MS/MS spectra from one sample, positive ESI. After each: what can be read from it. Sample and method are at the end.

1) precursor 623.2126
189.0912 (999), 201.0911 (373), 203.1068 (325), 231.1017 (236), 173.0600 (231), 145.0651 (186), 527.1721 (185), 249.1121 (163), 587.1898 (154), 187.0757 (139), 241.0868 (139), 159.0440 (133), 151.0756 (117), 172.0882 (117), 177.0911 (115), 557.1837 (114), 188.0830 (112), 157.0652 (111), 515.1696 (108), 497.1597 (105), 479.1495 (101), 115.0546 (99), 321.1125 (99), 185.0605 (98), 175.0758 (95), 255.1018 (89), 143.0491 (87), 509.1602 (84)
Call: Candidate ion formulas, none certain: C33H35O12+ (92% of fragment height). Top candidate: [M+H]+ of C33H34O12. Under C33H35O12+: fragments: 557.1837 C32H29O9+, 527.1721 C31H27O8+, 515.1696 C30H27O8+, 509.1602 C31H25O7+, 497.1597 C30H25O7+, 479.1495 C30H23O6+, 321.1125 C20H17O4+, 255.1018 C16H15O3+, 249.1121 C14H17O4+, 241.0868 C15H13O3+, 231.1017 C14H15O3+, 203.1068 C13H15O2+, 201.0911 C13H13O2+, 189.0912 C12H13O2+, 187.0757 C12H11O2+, 185.0605 C12H9O2+, 177.0911 C11H13O2+, 175.0758 C11H11O2+, 173.0600 C11H9O2+, 159.0440 C10H7O2+, 157.0652 C11H9O+, 151.0756 C9H11O2+, 145.0651 C10H9O+, 143.0491 C10H7O+, 115.0546 C9H7+. Energy setting: 27.5.

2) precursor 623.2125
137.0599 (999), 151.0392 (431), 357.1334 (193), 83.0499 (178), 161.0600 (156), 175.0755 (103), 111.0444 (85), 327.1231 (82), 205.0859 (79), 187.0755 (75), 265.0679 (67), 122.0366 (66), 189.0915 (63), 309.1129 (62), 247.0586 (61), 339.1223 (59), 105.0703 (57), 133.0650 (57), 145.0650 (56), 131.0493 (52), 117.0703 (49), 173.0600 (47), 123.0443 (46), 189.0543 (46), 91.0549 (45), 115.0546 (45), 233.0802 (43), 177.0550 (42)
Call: Best ion formula, uncertain: C33H35O12+. Confidence 0.78. Energy setting: 27.5.
Peaks:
357.1334 C20H21O6+
327.1231 C19H19O5+
309.1129 C19H17O4+
205.0859 C12H13O3+
189.0915 C12H13O2+
189.0543 C11H9O3+
187.0755 C12H11O2+
177.0550 C10H9O3+
175.0755 C11H11O2+
173.0600 C11H9O2+
161.0600 C10H9O2+
151.0392 C8H7O3+
145.0650 C10H9O+
137.0599 C8H9O2+
133.0650 C9H9O+
131.0493 C9H7O+
123.0443 C7H7O2+
117.0703 C9H9+
115.0546 C9H7+
111.0444 C6H7O2+
105.0703 C8H9+
91.0549 C7H7+
83.0499 C5H7O+

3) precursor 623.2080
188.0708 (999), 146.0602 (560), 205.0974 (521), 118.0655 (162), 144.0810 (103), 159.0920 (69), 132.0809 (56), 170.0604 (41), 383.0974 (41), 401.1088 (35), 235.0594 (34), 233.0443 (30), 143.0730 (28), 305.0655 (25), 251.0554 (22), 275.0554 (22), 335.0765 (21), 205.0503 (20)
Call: Candidate ion formulas, none certain: C28H35N2O14+ (97% of fragment height). Fragments with one fitting formula: 159.0920 C10H11N2+, 144.0810 C10H10N+, 132.0809 C9H10N+, 118.0655 C8H8N+. Energy setting: 27.5.

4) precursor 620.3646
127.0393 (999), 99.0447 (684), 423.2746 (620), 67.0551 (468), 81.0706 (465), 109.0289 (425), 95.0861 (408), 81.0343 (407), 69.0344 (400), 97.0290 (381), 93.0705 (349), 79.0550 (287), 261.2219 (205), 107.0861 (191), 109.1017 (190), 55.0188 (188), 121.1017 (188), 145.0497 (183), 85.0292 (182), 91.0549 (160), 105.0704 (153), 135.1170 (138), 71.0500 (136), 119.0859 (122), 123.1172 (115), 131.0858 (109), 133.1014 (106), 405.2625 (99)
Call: [M+NH4]+ of C30H50O12; a weak lead is CCC=CCC=CCC=CCCCCCCCC(=O)OCC1OC(CO)(OC2OC(CO)C(O)C(O)C2O)C(O)C1O or something close to it. Confidence 0.51. Energy setting: 27.5.
Peaks:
423.2746 C24H39O6+ (loss of C6H15NO6)
261.2219 C18H29O+
145.0497 C6H9O4+
135.1170 C10H15+
133.1014 C10H13+
131.0858 C10H11+
127.0393 C6H7O3+
123.1172 C9H15+
121.1017 C9H13+
119.0859 C9H11+
109.1017 C8H13+
109.0289 C6H5O2+
107.0861 C8H11+
105.0704 C8H9+
99.0447 C5H7O2+
97.0290 C5H5O2+
95.0861 C7H11+
93.0705 C7H9+
91.0549 C7H7+
85.0292 C4H5O2+
81.0706 C6H9+
81.0343 C5H5O+
79.0550 C6H7+
71.0500 C4H7O+
69.0344 C4H5O+
67.0551 C5H7+
55.0188 C3H3O+
Structure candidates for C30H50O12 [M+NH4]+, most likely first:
CCC=CCC=CCC=CCCCCCCCC(=O)OCC1OC(CO)(OC2OC(CO)C(O)C(O)C2O)C(O)C1O: 0.08
CCC=CCC=CCC=CCCCCCCCC(=O)OCC1OC(OC2(CO)OC(CO)C(O)C2O)C(O)C(O)C1O: 0.07
CCC=CCC=CCC=CCCCCCCCC(=O)OCC1(OC2OC(CO)C(O)C(O)C2O)OC(CO)C(O)C1O: 0.07
other: 0.78

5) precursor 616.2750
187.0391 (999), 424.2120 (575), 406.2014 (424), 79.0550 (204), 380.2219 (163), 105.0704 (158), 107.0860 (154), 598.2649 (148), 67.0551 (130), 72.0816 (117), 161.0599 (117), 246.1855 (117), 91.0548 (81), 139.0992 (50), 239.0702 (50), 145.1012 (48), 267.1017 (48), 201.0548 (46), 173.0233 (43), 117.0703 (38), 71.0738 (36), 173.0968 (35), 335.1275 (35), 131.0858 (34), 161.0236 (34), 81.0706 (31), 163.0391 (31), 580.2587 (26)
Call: Best ion formula, uncertain: C32H42NO11+. Confidence 0.63. Energy setting: 27.5.
Peaks:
598.2649 C32H40NO10+ (loss of H2O)
424.2120 C25H30NO5+ (loss of C7H12O6)
406.2014 C25H28NO4+
380.2219 C24H30NO3+
267.1017 C17H15O3+
246.1855 C16H24NO+
239.0702 C15H11O3+
201.0548 C12H9O3+
187.0391 C11H7O3+
161.0599 C10H9O2+
145.1012 C11H13+
107.0860 C8H11+
105.0704 C8H9+
91.0548 C7H7+
79.0550 C6H7+
72.0816 C4H10N+
67.0551 C5H7+

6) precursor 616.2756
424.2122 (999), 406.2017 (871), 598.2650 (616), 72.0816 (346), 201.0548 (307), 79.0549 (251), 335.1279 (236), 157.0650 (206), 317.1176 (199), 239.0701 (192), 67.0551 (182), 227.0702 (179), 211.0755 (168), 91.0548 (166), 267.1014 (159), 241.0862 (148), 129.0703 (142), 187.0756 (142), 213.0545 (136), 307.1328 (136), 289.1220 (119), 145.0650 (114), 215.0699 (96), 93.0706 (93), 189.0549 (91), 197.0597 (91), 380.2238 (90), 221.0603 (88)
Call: Best ion formula, uncertain: C32H42NO11+. Confidence 0.76. Energy setting: 27.5.
Peaks:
598.2650 C32H40NO10+ (loss of H2O)
424.2122 C25H30NO5+ (loss of C7H12O6)
406.2017 C25H28NO4+
380.2238 C24H30NO3+
335.1279 C21H19O4+
317.1176 C21H17O3+
307.1328 C20H19O3+
267.1014 C17H15O3+
241.0862 C15H13O3+
239.0701 C15H11O3+
227.0702 C14H11O3+
221.0603 C15H9O2+
215.0699 C13H11O3+
213.0545 C13H9O3+
211.0755 C14H11O2+
201.0548 C12H9O3+
197.0597 C13H9O2+
189.0549 C11H9O3+
187.0756 C12H11O2+
157.0650 C11H9O+
145.0650 C10H9O+
129.0703 C10H9+
93.0706 C7H9+
91.0548 C7H7+
79.0549 C6H7+
72.0816 C4H10N+
67.0551 C5H7+

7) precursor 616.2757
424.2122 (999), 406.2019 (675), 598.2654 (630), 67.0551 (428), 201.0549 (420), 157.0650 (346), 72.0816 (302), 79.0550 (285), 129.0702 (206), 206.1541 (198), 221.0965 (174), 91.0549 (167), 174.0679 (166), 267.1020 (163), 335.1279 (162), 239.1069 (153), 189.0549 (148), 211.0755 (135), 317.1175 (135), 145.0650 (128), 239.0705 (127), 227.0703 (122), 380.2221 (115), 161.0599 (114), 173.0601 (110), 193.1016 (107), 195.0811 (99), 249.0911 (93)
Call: Best ion formula, uncertain: C32H42NO11+. Confidence 0.76. Energy setting: 27.5.
Peaks:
598.2654 C32H40NO10+ (loss of H2O)
424.2122 C25H30NO5+ (loss of C7H12O6)
406.2019 C25H28NO4+
380.2221 C24H30NO3+
335.1279 C21H19O4+
317.1175 C21H17O3+
267.1020 C17H15O3+
249.0911 C17H13O2+
239.1069 C16H15O2+
239.0705 C15H11O3+
227.0703 C14H11O3+
221.0965 C16H13O+
211.0755 C14H11O2+
206.1541 C13H20NO+
201.0549 C12H9O3+
195.0811 C14H11O+
193.1016 C15H13+
189.0549 C11H9O3+
174.0679 C11H10O2+•
173.0601 C11H9O2+
161.0599 C10H9O2+
157.0650 C11H9O+
145.0650 C10H9O+
129.0702 C10H9+
91.0549 C7H7+
79.0550 C6H7+
72.0816 C4H10N+
67.0551 C5H7+

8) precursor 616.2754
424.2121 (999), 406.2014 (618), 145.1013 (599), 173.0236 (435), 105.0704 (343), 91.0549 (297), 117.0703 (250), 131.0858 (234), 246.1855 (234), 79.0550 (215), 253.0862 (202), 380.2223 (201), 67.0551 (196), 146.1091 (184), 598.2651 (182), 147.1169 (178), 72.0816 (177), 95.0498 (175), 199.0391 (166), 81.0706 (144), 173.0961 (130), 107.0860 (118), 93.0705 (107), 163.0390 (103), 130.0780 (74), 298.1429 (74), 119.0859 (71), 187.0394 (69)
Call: Best ion formula, uncertain: C32H42NO11+. Confidence 0.63. Energy setting: 27.5.
Peaks:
598.2651 C32H40NO10+ (loss of H2O)
424.2121 C25H30NO5+ (loss of C7H12O6)
406.2014 C25H28NO4+
380.2223 C24H30NO3+
253.0862 C16H13O3+
246.1855 C16H24NO+
199.0391 C12H7O3+
187.0394 C11H7O3+
173.0961 C12H13O+
163.0390 C9H7O3+
147.1169 C11H15+
146.1091 C11H14+•
145.1013 C11H13+
131.0858 C10H11+
119.0859 C9H11+
117.0703 C9H9+
107.0860 C8H11+
105.0704 C8H9+
95.0498 C6H7O+
93.0705 C7H9+
91.0549 C7H7+
81.0706 C6H9+
79.0550 C6H7+
72.0816 C4H10N+
67.0551 C5H7+

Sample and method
Species named by the depositors: Zanthoxylum armatum
Instrument: Q Exactive
Study: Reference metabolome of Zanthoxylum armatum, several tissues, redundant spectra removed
